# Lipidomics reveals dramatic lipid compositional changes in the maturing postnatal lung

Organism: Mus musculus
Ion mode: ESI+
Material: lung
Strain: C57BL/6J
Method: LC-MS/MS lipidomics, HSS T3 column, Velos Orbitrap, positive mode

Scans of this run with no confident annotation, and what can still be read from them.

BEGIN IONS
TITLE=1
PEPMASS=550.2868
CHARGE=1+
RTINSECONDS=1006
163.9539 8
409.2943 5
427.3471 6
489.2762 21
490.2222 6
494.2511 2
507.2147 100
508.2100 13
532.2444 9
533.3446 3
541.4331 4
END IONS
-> Composition C27H46NNaO7P+; not identified further. This scan alone may not settle the call. Much of the strong signal is not assigned to this ion.

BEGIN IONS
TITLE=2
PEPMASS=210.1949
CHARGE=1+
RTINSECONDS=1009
96.0801 4 C6H10N+ (loss of C6H14N2)
98.0960 24 C6H12N+ (loss of C6H12N2)
113.1068 10 C6H13N2+ (loss of C6H11N)
138.1270 42 C9H16N+ (loss of C3H8N2)
148.1114 9
149.1191 15 C10H15N+•
150.0905 15
150.1277 2
151.1215 4
152.1057 6
153.1095 10
153.1377 100 C9H17N2+ (loss of C3H7N)
164.1057 11
168.0758 3
168.1011 4
182.1511 2
184.0718 3
192.1372 8
193.1413 2
193.1686 18 C12H21N2+ (loss of NH3)
210.1954 33 C12H24N3+ precursor
END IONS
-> C12H24N3+; most likely C12H23N3 as [M+H]+. No structure assigned.

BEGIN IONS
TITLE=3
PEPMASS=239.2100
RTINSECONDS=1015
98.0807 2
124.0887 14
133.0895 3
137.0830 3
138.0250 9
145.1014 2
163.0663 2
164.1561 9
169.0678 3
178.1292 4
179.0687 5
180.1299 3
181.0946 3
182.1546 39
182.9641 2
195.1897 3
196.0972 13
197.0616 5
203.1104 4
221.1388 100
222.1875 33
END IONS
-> Composition C14H27N2O+; not identified further. This scan alone may not settle the call. Much of the strong signal is not assigned to this ion.

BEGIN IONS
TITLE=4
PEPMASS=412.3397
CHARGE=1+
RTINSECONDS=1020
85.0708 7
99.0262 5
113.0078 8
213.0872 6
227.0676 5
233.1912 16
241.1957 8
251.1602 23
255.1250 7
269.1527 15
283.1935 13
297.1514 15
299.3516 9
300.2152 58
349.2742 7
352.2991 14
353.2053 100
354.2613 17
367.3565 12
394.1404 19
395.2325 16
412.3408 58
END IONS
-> Tentative composition C24H46NO4+. This scan alone may not settle the call. Much of the strong signal is not assigned to this ion.

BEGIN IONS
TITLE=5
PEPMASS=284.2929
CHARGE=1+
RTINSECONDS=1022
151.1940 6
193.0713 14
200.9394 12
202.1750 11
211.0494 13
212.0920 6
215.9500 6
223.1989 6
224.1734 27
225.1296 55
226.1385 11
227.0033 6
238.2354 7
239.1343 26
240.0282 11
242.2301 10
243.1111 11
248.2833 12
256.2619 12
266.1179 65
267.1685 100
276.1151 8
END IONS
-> Tentative composition C18H38NO+. Much of the strong signal is not assigned to this ion.

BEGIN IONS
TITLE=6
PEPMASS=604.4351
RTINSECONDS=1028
103.0385 46 C4H7O3+
104.1064 17
112.0752 12
121.0641 41 C8H9O+
131.0692 6 C6H11O3+
133.0852 100
135.0794 3
147.0649 4
147.0796 19 C10H11O+
149.0948 8 C10H13O+
163.1107 6 C11H15O+
165.0898 44 C10H13O2+
177.1109 19
184.0708 7
191.1053 4 C12H15O2+
209.1158 14 C12H17O3+
247.2043 8 C17H27O+
261.2195 49 C18H29O+
287.2350 5 C20H31O+
291.2305 8 C19H31O2+
305.2457 69 C20H33O2+
349.2714 3
END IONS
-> C32H62NO9+; most likely C32H58O9 as [M+NH4]+. No structure assigned.
Candidates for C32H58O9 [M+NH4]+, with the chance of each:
CCCCCCCCCCc1ccc(OCCOCCOCCOCCOCCOCCOCCOCCO)cc1 (in silico) 7%
CCCCCCCC(C)(C)c1ccc(OCCOCCOCCOCCOCCOCCOCCOCCO)cc1 (in silico) 4%
other 89%

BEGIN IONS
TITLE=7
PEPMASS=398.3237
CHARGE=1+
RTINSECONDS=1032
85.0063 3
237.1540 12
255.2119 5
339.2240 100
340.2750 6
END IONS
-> Composition C23H44NO4+; not identified further. This scan alone may not settle the call. Much of the strong signal is not assigned to this ion.

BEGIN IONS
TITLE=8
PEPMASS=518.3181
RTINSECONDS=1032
104.1065 3
146.9809 73 C2H5NaO4P+
313.2719 41 C19H37O3+
335.2533 3
459.2457 100 C21H41NaO7P+ (loss of C3H9N)
518.3182 35 C24H50NNaO7P+ precursor
END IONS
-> A weak lead: LPC 16:0, C24H50NO7P, [M+Na]+.

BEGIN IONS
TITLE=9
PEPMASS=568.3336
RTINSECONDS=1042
183.9971 13 CH8NNaO6P+
509.2634 100 C25H43NaO7P+ (loss of C3H9N)
510.2325 14
512.2690 3
516.5432 2
550.3439 19
551.3062 2
END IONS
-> Tentative composition C28H52NNaO7P+. Class: Glycerophospholipids. This scan alone may not settle the call.

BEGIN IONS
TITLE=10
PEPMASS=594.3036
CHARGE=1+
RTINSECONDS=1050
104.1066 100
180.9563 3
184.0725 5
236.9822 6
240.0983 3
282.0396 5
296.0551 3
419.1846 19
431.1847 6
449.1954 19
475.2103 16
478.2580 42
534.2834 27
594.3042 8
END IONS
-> Mass differences fit C2H4O2 to 534.2834. Low-mass fragments fit 104.1066 C5H14NO+. Possible markers: 104.1066 (choline). Formula candidates: C29H49NNaO8S+ 0.10.

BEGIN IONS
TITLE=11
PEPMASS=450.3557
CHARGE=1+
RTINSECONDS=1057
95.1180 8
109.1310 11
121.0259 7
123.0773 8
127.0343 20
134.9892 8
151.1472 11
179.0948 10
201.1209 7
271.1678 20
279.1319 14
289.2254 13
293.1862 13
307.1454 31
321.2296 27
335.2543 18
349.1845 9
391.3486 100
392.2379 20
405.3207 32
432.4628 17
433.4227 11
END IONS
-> Tentative composition C27H48NO4+. This scan alone may not settle the call.

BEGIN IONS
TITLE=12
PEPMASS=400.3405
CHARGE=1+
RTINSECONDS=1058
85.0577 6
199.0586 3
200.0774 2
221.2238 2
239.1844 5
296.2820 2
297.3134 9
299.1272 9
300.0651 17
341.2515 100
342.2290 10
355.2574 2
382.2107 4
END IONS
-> Tentative composition C23H46NO4+. This scan alone may not settle the call. Much of the strong signal is not assigned to this ion.

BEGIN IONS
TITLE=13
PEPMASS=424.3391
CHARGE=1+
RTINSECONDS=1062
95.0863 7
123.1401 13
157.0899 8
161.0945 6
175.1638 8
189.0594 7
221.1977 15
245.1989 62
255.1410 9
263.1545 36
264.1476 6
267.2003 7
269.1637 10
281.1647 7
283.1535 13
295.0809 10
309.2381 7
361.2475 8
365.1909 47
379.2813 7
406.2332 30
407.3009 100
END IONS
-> Tentative composition C25H46NO4+.

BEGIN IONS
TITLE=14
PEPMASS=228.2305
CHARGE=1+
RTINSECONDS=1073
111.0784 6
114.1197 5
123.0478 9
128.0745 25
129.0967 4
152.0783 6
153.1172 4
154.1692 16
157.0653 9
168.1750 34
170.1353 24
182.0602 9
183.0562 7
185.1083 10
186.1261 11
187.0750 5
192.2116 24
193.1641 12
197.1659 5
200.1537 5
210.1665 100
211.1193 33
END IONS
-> Tentative composition C14H30NO+. Much of the strong signal is not assigned to this ion.

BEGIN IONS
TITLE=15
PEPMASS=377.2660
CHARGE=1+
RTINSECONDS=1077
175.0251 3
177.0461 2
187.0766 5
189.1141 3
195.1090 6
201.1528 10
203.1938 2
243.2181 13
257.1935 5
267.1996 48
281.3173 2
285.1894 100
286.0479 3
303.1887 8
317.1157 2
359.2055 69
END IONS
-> Composition C23H37O4+; not identified further. This scan alone may not settle the call. Much of the strong signal is not assigned to this ion.

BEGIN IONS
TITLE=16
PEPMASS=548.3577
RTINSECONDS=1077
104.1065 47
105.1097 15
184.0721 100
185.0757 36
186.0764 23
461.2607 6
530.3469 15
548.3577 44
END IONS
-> A weak lead: LPC 20:3, C28H52NO7P, [M+H]+. What was isolated is the M+2 isotope of that ion.

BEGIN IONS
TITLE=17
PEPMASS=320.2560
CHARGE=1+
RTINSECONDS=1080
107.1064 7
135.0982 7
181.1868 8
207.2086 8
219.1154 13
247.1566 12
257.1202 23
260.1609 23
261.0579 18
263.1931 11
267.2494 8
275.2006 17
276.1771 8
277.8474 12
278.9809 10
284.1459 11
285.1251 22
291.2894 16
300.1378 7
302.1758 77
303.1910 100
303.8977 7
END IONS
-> Tentative composition C20H34NO2+. Much of the strong signal is not assigned to this ion.

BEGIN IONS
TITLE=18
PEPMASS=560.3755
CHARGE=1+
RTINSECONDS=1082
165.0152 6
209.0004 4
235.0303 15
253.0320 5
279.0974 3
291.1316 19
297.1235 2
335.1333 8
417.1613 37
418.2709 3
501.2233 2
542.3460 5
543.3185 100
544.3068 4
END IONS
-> Tentative composition C29H54NO9+. This scan alone may not settle the call. Much of the strong signal is not assigned to this ion.

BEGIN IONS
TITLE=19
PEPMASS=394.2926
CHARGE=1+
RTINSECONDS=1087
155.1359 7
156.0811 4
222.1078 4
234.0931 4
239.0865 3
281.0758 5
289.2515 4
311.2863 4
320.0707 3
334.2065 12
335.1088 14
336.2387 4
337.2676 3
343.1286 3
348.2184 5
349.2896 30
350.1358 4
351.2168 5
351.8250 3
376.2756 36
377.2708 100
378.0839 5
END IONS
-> Tentative composition C23H40NO4+.

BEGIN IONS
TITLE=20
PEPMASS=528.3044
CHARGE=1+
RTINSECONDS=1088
387.2628 100 C21H40O4P+ (loss of C6H7NO3)
388.1223 2
469.2084 6
510.2509 11
511.3196 2
END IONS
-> Composition C27H47NO7P+; not identified further. Class: Glycerophospholipids. This scan alone may not settle the call.

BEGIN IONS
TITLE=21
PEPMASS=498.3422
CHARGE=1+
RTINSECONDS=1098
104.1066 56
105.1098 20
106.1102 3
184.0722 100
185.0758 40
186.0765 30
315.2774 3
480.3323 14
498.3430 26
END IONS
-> Tentative composition C24H51NO7P+. What was isolated is the M+2 isotope of that ion.

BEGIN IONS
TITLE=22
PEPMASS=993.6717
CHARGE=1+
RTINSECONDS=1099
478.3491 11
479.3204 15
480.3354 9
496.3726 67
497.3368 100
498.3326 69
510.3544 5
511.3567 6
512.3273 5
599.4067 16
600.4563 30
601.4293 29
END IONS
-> Tentative composition C48H101N2O14P2+. What was isolated is the M+2 isotope of that ion.
